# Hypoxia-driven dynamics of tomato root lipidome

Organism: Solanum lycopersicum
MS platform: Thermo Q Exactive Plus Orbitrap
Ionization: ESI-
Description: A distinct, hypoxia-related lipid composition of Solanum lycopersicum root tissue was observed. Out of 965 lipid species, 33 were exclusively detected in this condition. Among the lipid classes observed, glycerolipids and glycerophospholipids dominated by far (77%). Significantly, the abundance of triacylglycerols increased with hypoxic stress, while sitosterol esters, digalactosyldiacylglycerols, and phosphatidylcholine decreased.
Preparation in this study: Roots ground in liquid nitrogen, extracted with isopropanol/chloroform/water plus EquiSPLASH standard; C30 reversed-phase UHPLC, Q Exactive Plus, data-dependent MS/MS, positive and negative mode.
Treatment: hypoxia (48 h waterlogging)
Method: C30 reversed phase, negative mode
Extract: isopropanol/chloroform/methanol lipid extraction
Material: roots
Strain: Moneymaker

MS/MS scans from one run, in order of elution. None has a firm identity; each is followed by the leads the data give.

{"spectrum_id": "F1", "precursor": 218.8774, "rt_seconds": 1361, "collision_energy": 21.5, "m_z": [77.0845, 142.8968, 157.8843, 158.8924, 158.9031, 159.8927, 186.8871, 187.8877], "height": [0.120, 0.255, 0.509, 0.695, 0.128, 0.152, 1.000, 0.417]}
Likely inorganic or metal-containing ion. (p = 0.80)

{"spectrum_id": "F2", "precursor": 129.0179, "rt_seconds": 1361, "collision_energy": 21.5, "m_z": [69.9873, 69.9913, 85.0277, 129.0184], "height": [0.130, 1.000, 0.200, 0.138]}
Likely inorganic or metal-containing ion. A better scan would help confirm this. (p = 0.78) The spectrum may be mixed.

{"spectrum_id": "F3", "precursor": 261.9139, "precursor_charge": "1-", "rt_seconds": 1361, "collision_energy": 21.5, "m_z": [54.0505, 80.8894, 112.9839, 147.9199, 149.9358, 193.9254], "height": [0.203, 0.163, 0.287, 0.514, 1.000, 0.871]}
Likely inorganic or metal-containing ion. (p = 0.80)

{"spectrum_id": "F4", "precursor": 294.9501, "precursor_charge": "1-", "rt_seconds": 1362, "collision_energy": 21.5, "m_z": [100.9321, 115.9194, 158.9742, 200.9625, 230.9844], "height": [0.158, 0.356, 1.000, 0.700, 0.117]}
Likely inorganic or metal-containing ion. (p = 0.80)

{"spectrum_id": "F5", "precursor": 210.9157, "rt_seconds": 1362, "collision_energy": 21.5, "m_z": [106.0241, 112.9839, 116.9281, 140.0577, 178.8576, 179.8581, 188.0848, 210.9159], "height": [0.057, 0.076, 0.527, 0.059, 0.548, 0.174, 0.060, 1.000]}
Likely inorganic or metal-containing ion. (p = 0.80)

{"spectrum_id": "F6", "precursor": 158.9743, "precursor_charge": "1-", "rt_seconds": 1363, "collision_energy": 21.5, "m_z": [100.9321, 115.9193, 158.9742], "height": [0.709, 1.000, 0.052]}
Likely inorganic or metal-containing ion. (p = 0.80)

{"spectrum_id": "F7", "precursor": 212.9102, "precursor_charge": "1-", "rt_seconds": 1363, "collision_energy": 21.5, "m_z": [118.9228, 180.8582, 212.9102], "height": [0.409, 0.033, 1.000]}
Likely inorganic or metal-containing ion. (p = 0.80)

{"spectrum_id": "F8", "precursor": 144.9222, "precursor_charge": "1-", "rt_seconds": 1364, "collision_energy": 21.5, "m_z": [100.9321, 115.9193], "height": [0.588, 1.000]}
Likely inorganic or metal-containing ion. (p = 0.80)

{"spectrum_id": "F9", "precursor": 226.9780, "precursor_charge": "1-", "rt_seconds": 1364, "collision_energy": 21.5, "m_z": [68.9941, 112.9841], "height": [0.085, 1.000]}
Likely inorganic or metal-containing ion. A better scan would help confirm this. (p = 0.78)

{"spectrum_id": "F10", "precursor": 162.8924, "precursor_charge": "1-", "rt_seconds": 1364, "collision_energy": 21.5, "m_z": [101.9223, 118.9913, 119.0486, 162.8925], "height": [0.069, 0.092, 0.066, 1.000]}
Likely inorganic or metal-containing ion. A better scan would help confirm this. (p = 0.78)

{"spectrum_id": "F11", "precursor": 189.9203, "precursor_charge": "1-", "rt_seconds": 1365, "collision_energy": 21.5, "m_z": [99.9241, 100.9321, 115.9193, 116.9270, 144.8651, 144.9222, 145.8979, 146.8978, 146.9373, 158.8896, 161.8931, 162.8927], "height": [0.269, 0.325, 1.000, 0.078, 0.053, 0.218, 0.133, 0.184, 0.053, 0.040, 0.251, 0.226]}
Likely inorganic or metal-containing ion. (p = 0.80)

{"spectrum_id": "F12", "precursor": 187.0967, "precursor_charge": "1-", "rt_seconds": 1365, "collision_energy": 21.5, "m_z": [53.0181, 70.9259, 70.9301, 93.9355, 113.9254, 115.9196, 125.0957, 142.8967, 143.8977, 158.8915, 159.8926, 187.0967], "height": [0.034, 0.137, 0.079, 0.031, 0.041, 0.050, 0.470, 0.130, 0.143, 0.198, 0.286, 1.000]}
Likely inorganic or metal-containing ion. A better scan would help confirm this. (p = 0.78)

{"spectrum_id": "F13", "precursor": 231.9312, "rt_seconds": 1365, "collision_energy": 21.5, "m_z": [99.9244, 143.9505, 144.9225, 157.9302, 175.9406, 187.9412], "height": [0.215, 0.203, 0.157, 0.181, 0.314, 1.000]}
Likely inorganic or metal-containing ion. (p = 0.80)

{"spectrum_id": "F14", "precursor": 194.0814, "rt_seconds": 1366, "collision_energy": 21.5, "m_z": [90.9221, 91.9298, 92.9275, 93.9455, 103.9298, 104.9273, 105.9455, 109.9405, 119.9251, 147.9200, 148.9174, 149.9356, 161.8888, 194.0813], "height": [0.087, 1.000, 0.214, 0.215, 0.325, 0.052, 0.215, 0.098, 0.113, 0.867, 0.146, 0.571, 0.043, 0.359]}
Likely inorganic or metal-containing ion. (p = 0.80) The spectrum may be mixed.

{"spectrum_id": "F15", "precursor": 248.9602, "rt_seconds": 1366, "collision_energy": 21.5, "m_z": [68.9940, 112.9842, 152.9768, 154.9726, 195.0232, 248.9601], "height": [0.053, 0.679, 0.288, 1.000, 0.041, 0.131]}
Likely inorganic or metal-containing ion. (p = 0.80)

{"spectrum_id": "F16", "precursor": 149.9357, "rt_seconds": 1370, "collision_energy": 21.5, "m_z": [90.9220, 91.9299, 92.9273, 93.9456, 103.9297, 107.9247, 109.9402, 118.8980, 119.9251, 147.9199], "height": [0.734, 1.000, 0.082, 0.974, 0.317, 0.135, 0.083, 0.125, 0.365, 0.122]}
Likely inorganic or metal-containing ion. (p = 0.80)

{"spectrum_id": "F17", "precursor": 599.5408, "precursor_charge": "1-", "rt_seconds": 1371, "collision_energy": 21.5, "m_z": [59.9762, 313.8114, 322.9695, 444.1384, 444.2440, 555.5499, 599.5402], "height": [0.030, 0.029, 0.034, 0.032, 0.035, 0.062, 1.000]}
Likely inorganic or metal-containing ion. (p = 0.65)

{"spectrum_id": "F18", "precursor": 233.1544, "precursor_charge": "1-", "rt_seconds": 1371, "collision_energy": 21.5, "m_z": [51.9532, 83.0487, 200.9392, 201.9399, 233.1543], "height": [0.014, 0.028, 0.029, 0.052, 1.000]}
Likely inorganic or metal-containing ion. A better scan would help confirm this. (p = 0.78)

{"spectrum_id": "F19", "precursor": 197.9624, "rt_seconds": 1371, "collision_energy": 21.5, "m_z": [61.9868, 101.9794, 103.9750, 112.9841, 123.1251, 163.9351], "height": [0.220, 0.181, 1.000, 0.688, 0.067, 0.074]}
Likely inorganic or metal-containing ion. (p = 0.80)

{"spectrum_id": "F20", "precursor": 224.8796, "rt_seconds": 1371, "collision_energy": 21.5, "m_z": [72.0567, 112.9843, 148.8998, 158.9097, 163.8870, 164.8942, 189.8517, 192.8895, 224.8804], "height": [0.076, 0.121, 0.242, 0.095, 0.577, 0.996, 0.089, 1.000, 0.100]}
Likely inorganic or metal-containing ion. (p = 0.80)

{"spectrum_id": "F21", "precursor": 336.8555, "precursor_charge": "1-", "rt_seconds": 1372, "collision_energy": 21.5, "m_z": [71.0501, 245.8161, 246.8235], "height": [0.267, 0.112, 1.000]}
Likely inorganic or metal-containing ion. (p = 0.80)

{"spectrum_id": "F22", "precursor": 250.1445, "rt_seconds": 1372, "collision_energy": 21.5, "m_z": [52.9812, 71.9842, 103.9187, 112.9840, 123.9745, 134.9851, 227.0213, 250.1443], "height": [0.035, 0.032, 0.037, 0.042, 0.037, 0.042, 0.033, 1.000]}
Likely inorganic or metal-containing ion. A better scan would help confirm this. (p = 0.78)

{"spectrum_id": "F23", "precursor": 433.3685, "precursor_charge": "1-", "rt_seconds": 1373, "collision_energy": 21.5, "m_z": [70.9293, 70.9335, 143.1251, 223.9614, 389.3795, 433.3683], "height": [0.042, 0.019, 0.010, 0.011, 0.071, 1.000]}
Composition C28H49O3-; not identified further.

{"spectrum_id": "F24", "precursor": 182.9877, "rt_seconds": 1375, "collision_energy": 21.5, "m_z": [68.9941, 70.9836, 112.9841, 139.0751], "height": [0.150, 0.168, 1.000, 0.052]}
Likely inorganic or metal-containing ion. A better scan would help confirm this. (p = 0.78)

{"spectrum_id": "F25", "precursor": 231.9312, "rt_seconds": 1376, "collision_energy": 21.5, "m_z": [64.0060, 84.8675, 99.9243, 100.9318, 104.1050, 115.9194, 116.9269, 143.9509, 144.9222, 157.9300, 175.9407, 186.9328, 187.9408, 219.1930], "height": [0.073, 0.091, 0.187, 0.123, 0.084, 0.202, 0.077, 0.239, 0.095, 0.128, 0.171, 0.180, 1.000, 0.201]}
Likely inorganic or metal-containing ion. (p = 0.80)

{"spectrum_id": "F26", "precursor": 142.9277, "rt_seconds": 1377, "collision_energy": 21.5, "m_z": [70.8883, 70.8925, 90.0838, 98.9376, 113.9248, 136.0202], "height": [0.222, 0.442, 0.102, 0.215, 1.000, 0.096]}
Likely inorganic or metal-containing ion. (p = 0.80)

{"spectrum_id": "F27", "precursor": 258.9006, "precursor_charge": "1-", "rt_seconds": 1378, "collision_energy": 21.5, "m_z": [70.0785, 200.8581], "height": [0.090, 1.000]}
Likely inorganic or metal-containing ion. A better scan would help confirm this. (p = 0.78)

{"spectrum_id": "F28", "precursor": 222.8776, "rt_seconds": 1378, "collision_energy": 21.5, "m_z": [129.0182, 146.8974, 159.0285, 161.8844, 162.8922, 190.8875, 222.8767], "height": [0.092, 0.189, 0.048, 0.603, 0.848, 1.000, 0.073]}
Likely inorganic or metal-containing ion. (p = 0.80)

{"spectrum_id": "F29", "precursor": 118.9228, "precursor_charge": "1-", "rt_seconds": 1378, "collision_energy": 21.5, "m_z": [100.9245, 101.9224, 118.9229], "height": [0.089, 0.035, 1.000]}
Likely inorganic or metal-containing ion. A better scan would help confirm this. (p = 0.78)
